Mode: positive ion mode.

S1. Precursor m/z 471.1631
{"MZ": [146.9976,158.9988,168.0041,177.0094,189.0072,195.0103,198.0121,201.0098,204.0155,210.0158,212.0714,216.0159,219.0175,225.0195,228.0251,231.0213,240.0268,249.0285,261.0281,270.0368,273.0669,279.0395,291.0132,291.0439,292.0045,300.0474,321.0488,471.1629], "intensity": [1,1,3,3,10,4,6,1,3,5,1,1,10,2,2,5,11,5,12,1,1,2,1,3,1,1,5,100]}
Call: Ion formula probably C20H32KO10+. Another ion of the same compound would help confirm this. Retention time: 0.3 min.

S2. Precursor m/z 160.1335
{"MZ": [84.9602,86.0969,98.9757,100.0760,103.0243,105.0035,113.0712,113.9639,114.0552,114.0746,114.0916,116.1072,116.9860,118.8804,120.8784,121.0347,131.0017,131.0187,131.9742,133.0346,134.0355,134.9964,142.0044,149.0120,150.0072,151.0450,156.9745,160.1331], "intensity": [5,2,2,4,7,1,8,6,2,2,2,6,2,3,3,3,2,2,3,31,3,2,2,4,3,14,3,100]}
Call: Ion formula probably C8H18NO2+. Retention time: 0.3 min.

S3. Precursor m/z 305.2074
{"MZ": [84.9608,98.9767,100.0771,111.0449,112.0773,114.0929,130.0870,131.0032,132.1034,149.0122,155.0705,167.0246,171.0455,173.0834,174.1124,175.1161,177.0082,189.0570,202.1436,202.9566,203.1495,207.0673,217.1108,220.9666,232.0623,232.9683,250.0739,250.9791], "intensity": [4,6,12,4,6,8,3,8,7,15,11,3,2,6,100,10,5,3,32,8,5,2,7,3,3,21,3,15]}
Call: Candidate ion formulas, none certain: C14H29N2O5+ (score 0.09, explains 35%). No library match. Retention time: 0.3 min.

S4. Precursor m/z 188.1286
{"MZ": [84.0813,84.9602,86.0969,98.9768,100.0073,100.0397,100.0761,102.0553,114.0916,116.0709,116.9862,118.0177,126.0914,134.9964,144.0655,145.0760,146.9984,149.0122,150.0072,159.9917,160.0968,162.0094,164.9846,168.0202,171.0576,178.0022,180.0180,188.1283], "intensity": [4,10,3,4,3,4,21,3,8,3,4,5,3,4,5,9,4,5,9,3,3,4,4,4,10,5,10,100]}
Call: Ion formula C9H18NO3+; adduct and structure open. This scan alone may not settle the call. Retention time: 0.3 min.

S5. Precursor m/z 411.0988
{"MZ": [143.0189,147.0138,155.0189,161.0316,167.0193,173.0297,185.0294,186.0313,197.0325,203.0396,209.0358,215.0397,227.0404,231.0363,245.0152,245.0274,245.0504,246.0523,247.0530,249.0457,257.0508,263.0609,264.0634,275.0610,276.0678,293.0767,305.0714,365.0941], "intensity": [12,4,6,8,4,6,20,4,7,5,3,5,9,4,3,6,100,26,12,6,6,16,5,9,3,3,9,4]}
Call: Candidate ion formulas, none certain: C12H19N4O12+ (score 0.33, explains 100%). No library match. Retention time: 0.3 min.

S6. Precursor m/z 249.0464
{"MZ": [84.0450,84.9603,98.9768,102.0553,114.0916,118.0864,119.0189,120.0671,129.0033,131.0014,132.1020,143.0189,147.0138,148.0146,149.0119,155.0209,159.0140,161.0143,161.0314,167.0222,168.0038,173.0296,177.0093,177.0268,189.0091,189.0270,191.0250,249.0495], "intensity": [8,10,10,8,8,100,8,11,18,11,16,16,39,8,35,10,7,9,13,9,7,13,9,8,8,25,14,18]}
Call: Losses from the precursor: C2H4O2 to 189.0270. No formula scored well. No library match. Retention time: 0.3 min.

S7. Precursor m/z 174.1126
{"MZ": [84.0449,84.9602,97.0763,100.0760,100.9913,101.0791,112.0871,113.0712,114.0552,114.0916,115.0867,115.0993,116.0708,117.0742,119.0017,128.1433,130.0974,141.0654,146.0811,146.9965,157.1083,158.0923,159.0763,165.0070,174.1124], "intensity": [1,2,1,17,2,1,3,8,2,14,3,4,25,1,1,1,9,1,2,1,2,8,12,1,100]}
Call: C8H16NO3+; most likely C8H15NO3 as [M+H]+. No structure assigned. Estimated probability 0.71. Retention time: 0.4 min.
Peak formulas, by exact mass: 100.0760: C5H10NO+ (loss of C3H6O2); 114.0552: C5H8NO2+ (loss of C3H8O); 114.0916: C6H12NO+ (loss of C2H4O2); 116.0708: C5H10NO2+ (loss of C3H6O); 146.0811: C6H12NO3+ (loss of C2H4); 174.1124: C8H16NO3+ precursor
Possible structures for C8H15NO3 [M+H]+ (probability): CC(=O)CC(C)NC(C)C(=O)O: 0.13; something else: 0.87

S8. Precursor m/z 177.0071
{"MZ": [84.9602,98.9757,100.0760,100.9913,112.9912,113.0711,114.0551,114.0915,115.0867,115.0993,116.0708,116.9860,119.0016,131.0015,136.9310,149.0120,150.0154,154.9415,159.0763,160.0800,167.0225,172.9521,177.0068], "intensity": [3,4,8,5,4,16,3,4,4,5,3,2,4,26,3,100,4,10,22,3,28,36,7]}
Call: Likely metal adduct ion. Estimated probability 0.88. Retention time: 0.4 min.

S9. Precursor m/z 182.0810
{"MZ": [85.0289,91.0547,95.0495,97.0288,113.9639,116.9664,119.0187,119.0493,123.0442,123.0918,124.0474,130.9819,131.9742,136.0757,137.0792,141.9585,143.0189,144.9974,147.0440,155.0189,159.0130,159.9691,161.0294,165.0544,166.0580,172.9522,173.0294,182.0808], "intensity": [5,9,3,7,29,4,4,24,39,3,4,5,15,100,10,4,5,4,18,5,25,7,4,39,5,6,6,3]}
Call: [M+H]+ of C9H11NO3, probably Tyrosine, NC(Cc1ccc(O)cc1)C(=O)O. Estimated probability 0.73. Retention time: 0.4 min.
Peak formulas, by exact mass: 85.0289: C4H5O2+ (loss of C5H7NO); 91.0547: C7H7+ benzyl/tropylium; 97.0288: C5H5O2+ (loss of C4H7NO); 119.0493: C8H7O+ (loss of CH5NO2); 123.0442: C7H7O2+ (loss of C2H5NO); 136.0757: C8H10NO+ tyrosine immonium; 147.0440: C9H7O2+ (loss of H2O + NH3); 165.0544: C9H9O3+ (loss of NH3); 182.0808: C9H12NO3+ precursor
Possible structures for C9H11NO3 [M+H]+ (probability): Tyrosine, NC(Cc1ccc(O)cc1)C(=O)O: 0.73; something else: 0.27

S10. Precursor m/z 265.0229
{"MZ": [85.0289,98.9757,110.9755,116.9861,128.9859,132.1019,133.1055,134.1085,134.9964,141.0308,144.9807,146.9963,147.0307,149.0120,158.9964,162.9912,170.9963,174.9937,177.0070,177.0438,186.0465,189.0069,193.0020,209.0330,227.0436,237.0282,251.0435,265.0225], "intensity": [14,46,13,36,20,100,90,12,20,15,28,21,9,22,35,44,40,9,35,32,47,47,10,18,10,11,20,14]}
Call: Likely metal adduct ion. Estimated probability 0.57. Retention time: 0.4 min.

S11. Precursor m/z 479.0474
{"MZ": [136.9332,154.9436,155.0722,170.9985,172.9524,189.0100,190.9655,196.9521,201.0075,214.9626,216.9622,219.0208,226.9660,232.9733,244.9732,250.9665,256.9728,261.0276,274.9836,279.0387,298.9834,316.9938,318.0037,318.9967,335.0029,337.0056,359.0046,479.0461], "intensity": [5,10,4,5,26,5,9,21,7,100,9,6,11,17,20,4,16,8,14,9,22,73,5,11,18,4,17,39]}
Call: Likely inorganic or metal-containing ion. Estimated probability 0.80. Retention time: 0.4 min.

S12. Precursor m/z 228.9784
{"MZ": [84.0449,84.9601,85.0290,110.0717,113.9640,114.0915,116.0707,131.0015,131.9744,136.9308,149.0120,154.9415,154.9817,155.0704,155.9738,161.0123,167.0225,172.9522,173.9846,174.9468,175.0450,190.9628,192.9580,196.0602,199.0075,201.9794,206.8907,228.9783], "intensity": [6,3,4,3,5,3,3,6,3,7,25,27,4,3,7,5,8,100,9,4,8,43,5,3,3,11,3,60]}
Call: Likely inorganic or metal-containing ion. This scan alone may not settle the call. Estimated probability 0.78. Retention time: 0.4 min.

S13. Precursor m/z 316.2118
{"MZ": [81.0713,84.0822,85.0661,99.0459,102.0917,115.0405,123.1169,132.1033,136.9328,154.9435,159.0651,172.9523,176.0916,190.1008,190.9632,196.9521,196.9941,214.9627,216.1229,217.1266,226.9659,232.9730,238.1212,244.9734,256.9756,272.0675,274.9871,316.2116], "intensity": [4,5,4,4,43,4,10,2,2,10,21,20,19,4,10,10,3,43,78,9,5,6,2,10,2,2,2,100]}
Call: C16H30NO5+; most likely C16H29NO5 as [M+H]+. No structure assigned. Estimated probability 0.81. Retention time: 0.4 min.
Peak formulas, by exact mass: 102.0917: C5H12NO+; 123.1169: C9H15+ (loss of C7H15NO5); 159.0651: C7H11O4+ (loss of C9H19NO); 176.0916: C7H14NO4+ (loss of C9H16O); 216.1229: C10H18NO4+ (loss of C6H12O); 316.2116: C16H30NO5+ precursor
Possible structures for C16H29NO5 [M+H]+ (probability): COC(=O)CCC(=O)OCCN1C(C)(C)CC(O)CC1(C)C: 0.20; C=C(CC(=O)OC)OOCCN1C(C)(C)CC(O)CC1(C)C: 0.15; COC(=O)CCC(=O)OCCN1C(C)(C)CCC(O)C1(C)C: 0.05; something else: 0.60

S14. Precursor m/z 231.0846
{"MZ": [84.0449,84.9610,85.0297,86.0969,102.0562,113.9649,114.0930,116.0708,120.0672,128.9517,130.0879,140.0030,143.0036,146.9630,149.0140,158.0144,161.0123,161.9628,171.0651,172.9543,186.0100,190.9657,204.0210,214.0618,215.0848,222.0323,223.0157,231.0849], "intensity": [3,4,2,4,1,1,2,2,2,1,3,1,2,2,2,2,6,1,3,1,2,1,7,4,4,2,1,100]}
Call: Ion formula probably C9H12N4NaO2+. Another ion of the same compound would help confirm this. Retention time: 0.4 min.

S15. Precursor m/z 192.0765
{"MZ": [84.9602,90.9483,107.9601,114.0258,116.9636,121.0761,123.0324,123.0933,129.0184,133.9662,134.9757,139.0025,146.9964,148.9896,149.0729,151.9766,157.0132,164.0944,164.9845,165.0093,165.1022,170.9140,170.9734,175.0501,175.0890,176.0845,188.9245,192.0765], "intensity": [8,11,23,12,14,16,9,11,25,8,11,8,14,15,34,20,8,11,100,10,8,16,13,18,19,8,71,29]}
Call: Ion formula probably C9H10N3O2+. Much of the strong signal is not assigned to this ion. Retention time: 0.4 min.

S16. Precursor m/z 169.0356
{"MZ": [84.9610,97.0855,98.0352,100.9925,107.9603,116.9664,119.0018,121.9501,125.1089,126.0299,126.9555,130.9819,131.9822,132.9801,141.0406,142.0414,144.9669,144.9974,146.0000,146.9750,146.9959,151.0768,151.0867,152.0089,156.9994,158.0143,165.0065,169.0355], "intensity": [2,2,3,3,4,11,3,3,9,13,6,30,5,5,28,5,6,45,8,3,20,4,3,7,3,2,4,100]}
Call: Ion formula C5H5N4O3+; adduct and structure open. Retention time: 0.4 min.

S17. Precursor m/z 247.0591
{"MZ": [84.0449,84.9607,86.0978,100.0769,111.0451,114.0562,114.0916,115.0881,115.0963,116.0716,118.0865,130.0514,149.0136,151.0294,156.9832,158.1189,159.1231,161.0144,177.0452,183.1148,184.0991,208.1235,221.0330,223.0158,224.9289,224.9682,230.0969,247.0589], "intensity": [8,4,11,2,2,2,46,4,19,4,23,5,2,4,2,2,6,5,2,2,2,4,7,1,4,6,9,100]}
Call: Ion formula probably C9H12KN4O2+. Another ion of the same compound would help confirm this. Retention time: 0.5 min.

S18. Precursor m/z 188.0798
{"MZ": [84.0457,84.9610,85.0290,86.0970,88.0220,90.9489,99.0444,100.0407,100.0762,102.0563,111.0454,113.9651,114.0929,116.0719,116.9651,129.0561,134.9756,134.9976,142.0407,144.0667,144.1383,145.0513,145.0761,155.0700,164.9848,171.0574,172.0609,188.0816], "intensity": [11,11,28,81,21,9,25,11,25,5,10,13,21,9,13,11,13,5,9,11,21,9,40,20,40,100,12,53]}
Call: Small ions: 145.0513 C7H5N4+, 144.0667 C6H10NO3+. No formula scored well. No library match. Retention time: 0.5 min.

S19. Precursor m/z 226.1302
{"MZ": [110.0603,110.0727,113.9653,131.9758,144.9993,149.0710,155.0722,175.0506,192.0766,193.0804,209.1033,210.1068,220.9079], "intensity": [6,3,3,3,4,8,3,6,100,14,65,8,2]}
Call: Ion formula probably C9H16N5O2+. Much of the strong signal is not assigned to this ion. Retention time: 0.5 min.

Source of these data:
Organism: Homo sapiens
Mass spectrometer: Q Exactive
Preparation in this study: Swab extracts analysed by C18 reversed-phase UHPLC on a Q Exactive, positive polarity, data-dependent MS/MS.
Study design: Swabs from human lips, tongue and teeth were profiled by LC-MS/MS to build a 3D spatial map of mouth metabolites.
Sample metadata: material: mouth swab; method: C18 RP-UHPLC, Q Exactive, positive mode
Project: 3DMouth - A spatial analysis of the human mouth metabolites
